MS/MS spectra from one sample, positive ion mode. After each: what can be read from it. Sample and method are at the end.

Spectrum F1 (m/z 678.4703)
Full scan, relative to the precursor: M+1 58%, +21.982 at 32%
(84.0835, 2)
(115.0866, 3)
(184.0733, 100) "C5H15NO4P+"
(185.0768, 2)
(202.0658, 3)
(202.0889, 3)
(377.3143, 3)
(395.3271, 3)
(396.3307, 3)
(678.4698, 44) "C35H69NO9P+ (precursor)"
Best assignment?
Best ion formula, uncertain: C35H69NO9P+. (p = 0.54). Eluted at 317 s. Collision energy 23.

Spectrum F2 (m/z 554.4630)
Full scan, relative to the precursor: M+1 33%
(89.0597, 100)
(102.9673, 15)
(133.0859, 99)
(177.1122, 34)
(327.2015, 56) "C14H31O8+"
(343.3230, 28)
(428.7530, 18)
(428.7943, 14)
(433.7041, 15)
(537.4365, 72) "C29H61O8+ loss of NH3"
What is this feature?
[M+NH4]+ of C29H60O8; a weak lead is CCCCCCCCCCCCCCCOCCOCCOCCOCCOCCOCCOCCO or something close to it. (p = 0.50). Eluted at 318 s. Collision energy 23.
Possible structures for C29H60O8 [M+NH4]+ (probability): CCCCCCCCCCCCCCCOCCOCCOCCOCCOCCOCCOCCO, p=0.50 | CC(C)CCCC(C)CCCC(C)CCOCCOCCOCCOCCOCCOCCOCCO, p=0.05 | something else, p=0.45

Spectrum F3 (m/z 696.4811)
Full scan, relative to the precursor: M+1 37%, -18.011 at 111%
(184.0733, 100) "C5H15NO4P+"
(311.2943, 55) "C20H39O2+"
(332.0321, 9)
(376.8323, 8)
(427.1299, 8)
(429.8623, 9)
(590.7972, 9)
(664.4570, 68)
Annotation?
Best ion formula, uncertain: C35H71NO10P+. Another ion of the same compound would help confirm this. (p = 0.58). Eluted at 318 s. Collision energy 23.

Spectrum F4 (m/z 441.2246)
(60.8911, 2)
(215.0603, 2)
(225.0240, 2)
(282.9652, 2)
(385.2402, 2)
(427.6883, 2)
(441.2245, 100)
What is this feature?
Best ion formula, uncertain: C24H34NaO6+. Another ion of the same compound would help confirm this. The spectrum may be mixed. Eluted at 319 s. Collision energy 23.

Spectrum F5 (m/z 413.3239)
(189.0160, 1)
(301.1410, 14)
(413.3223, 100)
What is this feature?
The ion is C22H46NaO5+. Another ion of the same compound would help confirm this. The spectrum may be mixed. Eluted at 319 s. Collision energy 23.

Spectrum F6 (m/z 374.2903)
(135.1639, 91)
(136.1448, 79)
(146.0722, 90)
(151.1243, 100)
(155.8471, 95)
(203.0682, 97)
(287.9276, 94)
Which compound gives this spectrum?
Best ion formula, uncertain: C20H40NO5+. A better scan would help confirm this. The spectrum may be mixed. Eluted at 320 s. Collision energy 23.

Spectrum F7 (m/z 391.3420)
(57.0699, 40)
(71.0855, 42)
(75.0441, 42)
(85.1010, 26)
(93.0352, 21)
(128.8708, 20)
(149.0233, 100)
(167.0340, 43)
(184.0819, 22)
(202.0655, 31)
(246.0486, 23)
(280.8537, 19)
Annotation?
The ion is C22H47O5+. A better scan would help confirm this. The spectrum may be mixed. Eluted at 322 s. Collision energy 23.

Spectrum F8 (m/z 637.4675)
(71.0855, 23) "C5H11+"
(85.1011, 13) "C6H13+"
(89.0597, 100)
(133.0859, 82)
(167.0706, 10) "C9H11O3+"
(177.1120, 51)
(184.0733, 19) "C9H12O4+•"
(199.1254, 16)
(221.1380, 16)
(354.3369, 23)
(355.3399, 30)
(380.3529, 31)
(381.3555, 31)
(496.4095, 12)
Best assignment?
Best ion formula, uncertain: C37H65O8+. Another ion of the same compound would help confirm this. (p = 0.70) The spectrum may be mixed. Eluted at 324 s. Collision energy 23.

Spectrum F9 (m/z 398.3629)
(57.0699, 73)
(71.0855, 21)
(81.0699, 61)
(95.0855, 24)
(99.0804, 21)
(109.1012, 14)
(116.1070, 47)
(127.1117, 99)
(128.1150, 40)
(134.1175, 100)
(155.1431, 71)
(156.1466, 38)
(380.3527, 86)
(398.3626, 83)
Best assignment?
Mass differences fit H2O to 380.3527. Candidate ion formulas, none certain: C24H48NO3+ 0.97. Top candidate: [M+H]+ of C24H47NO3. Under C24H48NO3+: fragment formulas: 380.3527 C24H46NO2+, 155.1431 C10H19O+, 134.1175 C6H16NO2+, 127.1117 C8H15O+, 116.1070 C6H14NO+, 109.1012 C8H13+, 99.0804 C6H11O+, 95.0855 C7H11+, 81.0699 C6H9+, 71.0855 C5H11+, 57.0699 C4H9+. The spectrum may be mixed. Eluted at 325 s. Collision energy 23.

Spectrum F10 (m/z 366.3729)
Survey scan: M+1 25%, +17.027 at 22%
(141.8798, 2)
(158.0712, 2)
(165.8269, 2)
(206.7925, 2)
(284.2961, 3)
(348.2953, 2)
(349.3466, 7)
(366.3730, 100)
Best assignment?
Best ion formula, uncertain: C24H48NO+. Eluted at 325 s. Collision energy 23.

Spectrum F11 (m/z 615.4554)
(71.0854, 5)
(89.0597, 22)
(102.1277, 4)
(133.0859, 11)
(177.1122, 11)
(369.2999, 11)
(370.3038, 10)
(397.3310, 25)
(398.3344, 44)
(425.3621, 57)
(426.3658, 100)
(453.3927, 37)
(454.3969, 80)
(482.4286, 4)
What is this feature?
No confident match or formula. The spectrum may be mixed. Eluted at 326 s. Collision energy 23.

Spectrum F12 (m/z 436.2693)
(72.0037, 47)
(103.0596, 45)
(171.0235, 47)
(202.0656, 100) "C15H8N+"
(203.0709, 48)
(373.0539, 53)
What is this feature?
Best ion formula, uncertain: C24H38NO6+. A better scan would help confirm this. (p = 0.72) The spectrum may be mixed. Eluted at 326 s. Collision energy 23.

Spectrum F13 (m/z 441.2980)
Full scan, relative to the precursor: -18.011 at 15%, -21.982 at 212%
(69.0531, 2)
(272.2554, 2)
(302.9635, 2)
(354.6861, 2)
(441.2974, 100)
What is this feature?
Best ion formula, uncertain: C26H42NaO4+. Another ion of the same compound would help confirm this. Eluted at 328 s. Collision energy 23.

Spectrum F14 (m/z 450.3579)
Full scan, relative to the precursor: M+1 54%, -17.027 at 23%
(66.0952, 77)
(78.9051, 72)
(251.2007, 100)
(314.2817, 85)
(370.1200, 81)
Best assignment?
Best ion formula, uncertain: C27H48NO4+. Eluted at 329 s. Collision energy 23.

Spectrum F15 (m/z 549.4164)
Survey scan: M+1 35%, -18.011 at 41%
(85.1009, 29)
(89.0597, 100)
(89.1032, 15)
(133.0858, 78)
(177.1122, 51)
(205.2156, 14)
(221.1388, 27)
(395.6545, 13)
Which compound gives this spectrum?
No confident match or formula. Eluted at 330 s. Collision energy 23.

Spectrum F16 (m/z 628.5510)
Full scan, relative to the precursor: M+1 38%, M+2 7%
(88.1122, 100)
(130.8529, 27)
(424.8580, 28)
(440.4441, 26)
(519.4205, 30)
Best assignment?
Best ion formula, uncertain: C37H74NO6+. Eluted at 332 s. Collision energy 23.

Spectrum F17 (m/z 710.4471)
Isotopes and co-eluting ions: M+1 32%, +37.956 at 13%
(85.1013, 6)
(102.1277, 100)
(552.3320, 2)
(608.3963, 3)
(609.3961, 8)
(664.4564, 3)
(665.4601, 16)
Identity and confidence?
No confident match or formula. Eluted at 333 s. Collision energy 23.

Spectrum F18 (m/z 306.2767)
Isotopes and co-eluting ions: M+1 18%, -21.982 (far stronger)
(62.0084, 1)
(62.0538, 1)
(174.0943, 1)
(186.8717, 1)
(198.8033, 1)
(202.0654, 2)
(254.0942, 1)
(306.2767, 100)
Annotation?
The ion is C18H37NNaO+. Another ion of the same compound would help confirm this. Eluted at 333 s. Collision energy 23.

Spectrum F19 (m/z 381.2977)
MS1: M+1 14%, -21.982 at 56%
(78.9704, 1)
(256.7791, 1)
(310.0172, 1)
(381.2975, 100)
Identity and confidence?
Best ion formula, uncertain: C21H42NaO4+. Another ion of the same compound would help confirm this. Eluted at 334 s. Collision energy 23.

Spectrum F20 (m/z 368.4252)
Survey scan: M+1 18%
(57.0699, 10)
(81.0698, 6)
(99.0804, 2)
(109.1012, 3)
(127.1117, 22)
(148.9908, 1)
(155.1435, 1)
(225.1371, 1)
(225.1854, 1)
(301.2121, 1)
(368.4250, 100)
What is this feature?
Best ion formula, uncertain: C25H54N+. A better scan would help confirm this. Eluted at 335 s. Collision energy 23.

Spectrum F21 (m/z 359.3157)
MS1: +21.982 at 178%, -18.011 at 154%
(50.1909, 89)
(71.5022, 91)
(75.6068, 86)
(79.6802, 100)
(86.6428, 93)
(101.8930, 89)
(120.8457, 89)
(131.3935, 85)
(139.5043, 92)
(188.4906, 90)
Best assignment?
The ion is C21H43O4+. Another ion of the same compound would help confirm this. Much of the strong signal is not assigned to this ion. Eluted at 335 s. Collision energy 23.

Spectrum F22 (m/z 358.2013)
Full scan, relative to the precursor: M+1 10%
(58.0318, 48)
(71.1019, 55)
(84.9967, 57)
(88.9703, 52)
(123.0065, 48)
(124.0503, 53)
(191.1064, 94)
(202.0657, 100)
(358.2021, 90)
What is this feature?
The ion is C21H28NO4+. A better scan would help confirm this. Eluted at 336 s. Collision energy 23.

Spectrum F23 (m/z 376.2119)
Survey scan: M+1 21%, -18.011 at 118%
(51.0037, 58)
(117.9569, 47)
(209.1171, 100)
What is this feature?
Best ion formula, uncertain: C21H30NO5+. Another ion of the same compound would help confirm this. Eluted at 336 s. Collision energy 23.

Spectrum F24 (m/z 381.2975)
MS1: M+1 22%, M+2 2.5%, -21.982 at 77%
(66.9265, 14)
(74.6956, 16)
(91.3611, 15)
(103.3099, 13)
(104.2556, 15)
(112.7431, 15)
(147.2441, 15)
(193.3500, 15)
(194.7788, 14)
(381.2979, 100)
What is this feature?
Best ion formula, uncertain: C21H42NaO4+. Another ion of the same compound would help confirm this. Much of the strong signal is not assigned to this ion. Eluted at 337 s. Collision energy 23.

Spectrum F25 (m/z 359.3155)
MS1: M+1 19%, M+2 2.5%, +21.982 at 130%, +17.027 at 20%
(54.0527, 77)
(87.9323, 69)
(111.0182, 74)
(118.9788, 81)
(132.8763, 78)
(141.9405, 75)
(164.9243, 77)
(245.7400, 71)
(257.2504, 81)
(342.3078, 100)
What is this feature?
The ion is C21H43O4+. Another ion of the same compound would help confirm this. Much of the strong signal is not assigned to this ion. Eluted at 337 s. Collision energy 23.

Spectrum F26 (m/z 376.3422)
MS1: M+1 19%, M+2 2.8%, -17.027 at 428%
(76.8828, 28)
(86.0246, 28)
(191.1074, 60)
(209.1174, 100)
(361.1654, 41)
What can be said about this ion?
Best ion formula, uncertain: C21H46NO4+. Much of the strong signal is not assigned to this ion. Eluted at 338 s. Collision energy 23.

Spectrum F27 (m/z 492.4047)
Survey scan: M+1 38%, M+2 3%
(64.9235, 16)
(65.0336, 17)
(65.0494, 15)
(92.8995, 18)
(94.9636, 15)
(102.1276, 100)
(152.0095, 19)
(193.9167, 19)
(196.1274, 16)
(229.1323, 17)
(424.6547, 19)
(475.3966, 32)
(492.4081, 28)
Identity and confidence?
Best ion formula, uncertain: C30H54NO4+. A better scan would help confirm this. Eluted at 338 s. Collision energy 23.

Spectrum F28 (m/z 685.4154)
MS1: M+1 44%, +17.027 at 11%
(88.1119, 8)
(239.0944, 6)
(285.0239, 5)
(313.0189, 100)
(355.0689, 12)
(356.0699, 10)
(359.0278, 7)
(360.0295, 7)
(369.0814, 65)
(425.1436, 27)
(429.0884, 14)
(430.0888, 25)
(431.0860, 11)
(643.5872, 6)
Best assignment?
Reads as siloxane background ion. A better scan would help confirm this. (p = 0.93). Eluted at 339 s. Collision energy 23.

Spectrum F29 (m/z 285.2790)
(57.0699, 26) "C4H9+"
(69.0698, 5) "C5H9+"
(71.0855, 19) "C5H11+"
(83.0855, 5) "C6H11+"
(85.1012, 13) "C6H13+"
(89.0596, 10)
(97.1011, 3) "C7H13+ loss of C11H24O2"
(101.0595, 3) "C5H9O2+ loss of C13H28"
(103.0753, 13) "C5H11O2+ loss of C13H26"
(117.0910, 7) "C6H13O2+ loss of C12H24"
(187.1690, 4) "C11H23O2+ loss of C7H14"
(201.1847, 4) "C12H25O2+ loss of C6H12"
(215.2001, 3) "C13H27O2+ loss of C5H10"
(285.2785, 100) "C18H37O2+ (precursor)"
What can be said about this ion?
[M+H]+ of C18H36O2; a weak lead is stearic acid, CCCCCCCCCCCCCCCCCC(=O)O or something close to it. Class: Fatty Acyls. (p = 0.51) The spectrum may be mixed. Eluted at 339 s. Collision energy 23.
Possible structures for C18H36O2 [M+H]+ (probability): stearic acid, CCCCCCCCCCCCCCCCCC(=O)O, p=0.51 | ethyl hexadecanoate, CCCCCCCCCCCCCCCC(=O)OCC, p=0.06 | something else, p=0.43

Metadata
Sample origin: Homo sapiens
Mass spectrometer: Thermo Orbitrap Exploris 240
Preparation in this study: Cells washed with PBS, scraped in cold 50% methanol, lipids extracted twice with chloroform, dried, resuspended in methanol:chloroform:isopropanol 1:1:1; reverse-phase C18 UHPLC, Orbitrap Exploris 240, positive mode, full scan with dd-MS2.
Treatment: HCMV infection (TB40/E-GFP)
Strain: HFF-hTERT fibroblasts
Time: 72 hours post infection
Material: cultured fibroblast cells
Dataset: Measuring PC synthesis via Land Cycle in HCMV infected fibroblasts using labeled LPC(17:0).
